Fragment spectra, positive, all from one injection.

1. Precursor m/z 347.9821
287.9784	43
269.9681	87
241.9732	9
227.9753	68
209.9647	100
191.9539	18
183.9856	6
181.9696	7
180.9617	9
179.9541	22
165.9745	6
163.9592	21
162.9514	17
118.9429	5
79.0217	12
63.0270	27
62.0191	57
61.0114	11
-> Likely inorganic or metal-containing ion. Estimated probability 0.80. Eluted at 17 s.

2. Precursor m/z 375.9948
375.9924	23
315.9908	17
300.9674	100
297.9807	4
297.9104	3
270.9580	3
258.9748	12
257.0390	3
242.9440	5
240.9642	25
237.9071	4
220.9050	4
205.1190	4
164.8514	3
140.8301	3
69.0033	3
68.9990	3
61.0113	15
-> Likely inorganic or metal-containing ion. Estimated probability 0.80. Eluted at 102 s.

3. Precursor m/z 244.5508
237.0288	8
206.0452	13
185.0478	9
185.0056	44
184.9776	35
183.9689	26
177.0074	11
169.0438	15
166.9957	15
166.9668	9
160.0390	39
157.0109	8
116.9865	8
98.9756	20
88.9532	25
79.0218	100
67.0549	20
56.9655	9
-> Unknown. Eluted at 49 s.

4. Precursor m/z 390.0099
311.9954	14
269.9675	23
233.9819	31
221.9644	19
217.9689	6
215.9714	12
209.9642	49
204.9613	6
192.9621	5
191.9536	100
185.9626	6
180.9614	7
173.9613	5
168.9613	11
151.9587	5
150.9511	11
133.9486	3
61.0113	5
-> Likely inorganic or metal-containing ion. Estimated probability 0.80. Eluted at 17 s.

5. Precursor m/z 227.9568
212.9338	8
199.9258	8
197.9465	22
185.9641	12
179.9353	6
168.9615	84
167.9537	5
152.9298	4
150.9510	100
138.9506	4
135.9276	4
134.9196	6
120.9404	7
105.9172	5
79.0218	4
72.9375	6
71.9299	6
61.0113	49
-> Likely inorganic or metal-containing ion. Estimated probability 0.80. Eluted at 17 s.

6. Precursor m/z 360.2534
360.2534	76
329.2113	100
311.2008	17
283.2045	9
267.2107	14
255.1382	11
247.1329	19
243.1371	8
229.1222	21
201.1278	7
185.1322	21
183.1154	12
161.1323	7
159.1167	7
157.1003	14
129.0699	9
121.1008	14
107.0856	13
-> Tentative composition C22H34NO3+. Estimated probability 0.76. Eluted at 96 s.
Annotated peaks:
107.0856 C8H11+
121.1008 C9H13+
129.0699 C10H9+
157.1003 C12H13+
159.1167 C12H15+
161.1323 C12H17+ loss of C10H17NO3
183.1154 C14H15+ loss of C8H19NO3
185.1322 C14H17+ loss of C8H17NO3
201.1278 C14H17O+ loss of C8H17NO2
229.1222 C15H17O2+ loss of C7H17NO
243.1371 C16H19O2+ loss of C6H15NO
247.1329 C15H19O3+ loss of C7H15N
267.2107 C20H27+ loss of C2H7NO3
283.2045 C20H27O+ loss of C2H7NO2
311.2008 C21H27O2+ loss of CH7NO
329.2113 C21H29O3+ loss of CH5N
360.2534 C22H34NO3+ precursor

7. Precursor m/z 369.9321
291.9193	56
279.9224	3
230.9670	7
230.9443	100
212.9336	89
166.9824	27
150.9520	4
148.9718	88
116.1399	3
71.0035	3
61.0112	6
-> Likely inorganic or metal-containing ion. Estimated probability 0.80. Eluted at 23 s.

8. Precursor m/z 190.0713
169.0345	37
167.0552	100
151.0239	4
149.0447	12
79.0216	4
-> Likely siloxane background ion. Estimated probability 0.95. Eluted at 100 s.

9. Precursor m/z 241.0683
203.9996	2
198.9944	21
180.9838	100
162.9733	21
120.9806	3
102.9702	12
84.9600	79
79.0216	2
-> Likely inorganic or metal-containing ion. Estimated probability 0.80. Eluted at 103 s.

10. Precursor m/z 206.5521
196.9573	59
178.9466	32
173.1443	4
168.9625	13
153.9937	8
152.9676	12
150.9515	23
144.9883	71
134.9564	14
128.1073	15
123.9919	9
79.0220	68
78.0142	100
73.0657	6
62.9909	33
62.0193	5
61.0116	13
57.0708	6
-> Unassigned. Eluted at 56 s.

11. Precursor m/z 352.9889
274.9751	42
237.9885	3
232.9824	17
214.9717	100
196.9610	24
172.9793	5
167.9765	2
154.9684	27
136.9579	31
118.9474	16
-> Likely inorganic or metal-containing ion. Estimated probability 0.80. Eluted at 22 s.

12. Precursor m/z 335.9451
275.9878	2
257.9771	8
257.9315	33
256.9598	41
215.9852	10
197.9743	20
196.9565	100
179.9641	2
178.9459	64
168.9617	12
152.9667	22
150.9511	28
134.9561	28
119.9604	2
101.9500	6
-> Likely inorganic or metal-containing ion. Estimated probability 0.80. Eluted at 21 s.

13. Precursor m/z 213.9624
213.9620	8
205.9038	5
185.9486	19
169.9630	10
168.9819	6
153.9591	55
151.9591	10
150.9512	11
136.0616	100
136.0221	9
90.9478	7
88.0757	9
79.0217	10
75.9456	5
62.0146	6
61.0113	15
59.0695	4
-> Likely inorganic or metal-containing ion. A better scan would help confirm this. Estimated probability 0.78. Eluted at 17 s.

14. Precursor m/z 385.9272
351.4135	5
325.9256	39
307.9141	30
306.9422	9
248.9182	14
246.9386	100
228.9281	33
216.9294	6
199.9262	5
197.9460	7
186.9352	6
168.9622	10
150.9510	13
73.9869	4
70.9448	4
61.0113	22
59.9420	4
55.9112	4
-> Likely inorganic or metal-containing ion. Estimated probability 0.80. Eluted at 24 s.

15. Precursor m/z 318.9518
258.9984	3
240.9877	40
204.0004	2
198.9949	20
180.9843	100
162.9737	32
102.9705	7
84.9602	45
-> Likely inorganic or metal-containing ion. Estimated probability 0.80. Eluted at 71 s.

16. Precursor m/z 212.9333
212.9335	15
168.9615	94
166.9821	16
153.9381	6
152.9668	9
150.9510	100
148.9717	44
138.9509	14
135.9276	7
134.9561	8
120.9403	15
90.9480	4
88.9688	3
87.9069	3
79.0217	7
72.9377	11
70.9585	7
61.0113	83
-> Likely inorganic or metal-containing ion. Estimated probability 0.80. Eluted at 20 s.

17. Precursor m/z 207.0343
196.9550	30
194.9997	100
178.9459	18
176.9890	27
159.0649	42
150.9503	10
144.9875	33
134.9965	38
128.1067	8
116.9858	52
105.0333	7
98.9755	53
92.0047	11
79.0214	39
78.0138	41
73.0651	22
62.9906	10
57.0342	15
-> Likely metal adduct ion. Estimated probability 0.61. Eluted at 103 s.

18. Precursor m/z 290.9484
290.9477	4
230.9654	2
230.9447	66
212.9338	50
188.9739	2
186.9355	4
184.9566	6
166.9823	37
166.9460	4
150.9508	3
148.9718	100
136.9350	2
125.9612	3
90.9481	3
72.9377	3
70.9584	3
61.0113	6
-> Likely inorganic or metal-containing ion. Estimated probability 0.80. Eluted at 19 s.

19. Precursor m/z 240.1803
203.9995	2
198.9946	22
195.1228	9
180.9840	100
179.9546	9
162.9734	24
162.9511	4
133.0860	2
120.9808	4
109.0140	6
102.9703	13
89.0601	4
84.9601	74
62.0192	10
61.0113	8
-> Tentative composition C10H26NO5+. This spectrum alone may not be enough to confirm it. Some main peaks are unassigned, so the spectrum may be mixed. Eluted at 37 s.

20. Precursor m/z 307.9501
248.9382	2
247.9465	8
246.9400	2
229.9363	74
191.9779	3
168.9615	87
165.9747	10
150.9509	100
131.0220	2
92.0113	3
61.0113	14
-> Likely inorganic or metal-containing ion. Estimated probability 0.80. Eluted at 23 s.

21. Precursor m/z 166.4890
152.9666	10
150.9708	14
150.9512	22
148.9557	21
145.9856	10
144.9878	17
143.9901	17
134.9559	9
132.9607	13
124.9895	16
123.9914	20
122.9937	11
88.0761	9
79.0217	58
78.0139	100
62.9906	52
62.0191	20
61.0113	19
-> Unassigned. Eluted at 21 s.

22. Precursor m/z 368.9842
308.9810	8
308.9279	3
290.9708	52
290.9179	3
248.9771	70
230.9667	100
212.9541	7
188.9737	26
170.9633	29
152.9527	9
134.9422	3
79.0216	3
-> Likely inorganic or metal-containing ion. Estimated probability 0.80. Eluted at 18 s.

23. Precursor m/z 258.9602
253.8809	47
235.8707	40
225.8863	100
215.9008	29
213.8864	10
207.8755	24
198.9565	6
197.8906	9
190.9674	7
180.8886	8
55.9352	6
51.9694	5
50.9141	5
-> Likely inorganic or metal-containing ion. Estimated probability 0.80. Eluted at 14 s.

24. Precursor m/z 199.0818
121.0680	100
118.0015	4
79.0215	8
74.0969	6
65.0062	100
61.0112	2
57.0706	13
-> Not annotated. Eluted at 51 s.

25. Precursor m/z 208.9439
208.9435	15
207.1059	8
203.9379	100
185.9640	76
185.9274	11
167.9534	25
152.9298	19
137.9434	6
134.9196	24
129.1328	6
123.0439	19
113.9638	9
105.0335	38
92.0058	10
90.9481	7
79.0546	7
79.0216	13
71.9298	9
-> Likely inorganic or metal-containing ion. Estimated probability 0.80. Eluted at 14 s.

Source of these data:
Acquired on: LTQ Orbitrap
Preparation in this study: Purified compounds analysed on an LTQ Orbitrap in positive mode.
Run type: standard
Material: purified plant natural compounds
Method: LTQ Orbitrap, positive mode
Data set: MSMS-Chooser-[PF077-STDS-01]
